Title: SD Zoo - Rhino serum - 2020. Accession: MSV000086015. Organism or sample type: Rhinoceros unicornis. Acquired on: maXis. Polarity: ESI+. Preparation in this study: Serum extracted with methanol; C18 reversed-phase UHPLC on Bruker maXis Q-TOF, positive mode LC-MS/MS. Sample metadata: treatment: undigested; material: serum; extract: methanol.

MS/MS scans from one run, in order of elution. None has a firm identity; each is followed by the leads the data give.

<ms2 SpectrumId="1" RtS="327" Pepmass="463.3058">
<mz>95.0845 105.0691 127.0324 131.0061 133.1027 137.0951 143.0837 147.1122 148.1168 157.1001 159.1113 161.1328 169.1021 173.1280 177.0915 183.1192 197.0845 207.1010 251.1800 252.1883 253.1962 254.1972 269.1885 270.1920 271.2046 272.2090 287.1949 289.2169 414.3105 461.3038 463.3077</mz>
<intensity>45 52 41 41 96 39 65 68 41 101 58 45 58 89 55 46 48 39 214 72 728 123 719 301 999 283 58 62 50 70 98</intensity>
<ann>"" "C8H9+" "" "" "" "" "" "" "" "" "" "C12H17+" "C13H13+" "" "C11H13O2+" "" "" "" "C19H23+" "" "C19H25+" "" "" "" "C19H27O+" "" "" "C19H29O2+" "" "" ""</ann>
</ms2>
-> Tentative composition C27H43O6+. This spectrum alone may not be enough to confirm it. Estimated probability 0.64.

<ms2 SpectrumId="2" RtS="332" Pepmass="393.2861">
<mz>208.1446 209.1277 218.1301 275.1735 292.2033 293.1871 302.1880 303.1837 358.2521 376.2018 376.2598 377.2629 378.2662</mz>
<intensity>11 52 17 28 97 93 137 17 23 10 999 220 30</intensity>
<ann>"" "C11H17N2O2+" "" "" "C16H26N3O2+" "C16H25N2O3+" "C19H26O3+•" "" "" "" "C21H34N3O3+" "" ""</ann>
</ms2>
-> [M+NH4]+ of C21H33N3O3; best candidate, uncertain: CC(C)(C)C(=O)Nc1cc(NC(=O)C(C)(C)C)cc(NC(=O)C(C)(C)C)c1. Class: Benzene and substituted derivatives. Estimated probability 0.67.
Structure candidates for C21H33N3O3 [M+NH4]+, most likely first: CC(C)(C)C(=O)Nc1cc(NC(=O)C(C)(C)C)cc(NC(=O)C(C)(C)C)c1: 0.67; N-[3,5-bis(2-methylbutanoylamino)phenyl]-2-methylbutanamide, CCC(C)C(=O)Nc1cc(NC(=O)C(C)CC)cc(NC(=O)C(C)CC)c1: 0.05; other: 0.28

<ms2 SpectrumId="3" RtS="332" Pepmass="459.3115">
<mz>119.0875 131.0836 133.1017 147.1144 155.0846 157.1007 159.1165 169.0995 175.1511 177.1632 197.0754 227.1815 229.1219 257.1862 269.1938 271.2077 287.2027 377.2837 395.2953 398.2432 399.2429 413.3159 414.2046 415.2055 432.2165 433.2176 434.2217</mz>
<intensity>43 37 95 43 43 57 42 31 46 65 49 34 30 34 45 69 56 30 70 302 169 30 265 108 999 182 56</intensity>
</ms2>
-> Tentative composition C28H43O5+. This scan alone may not settle the call. Some main peaks are unassigned, so the spectrum may be mixed.
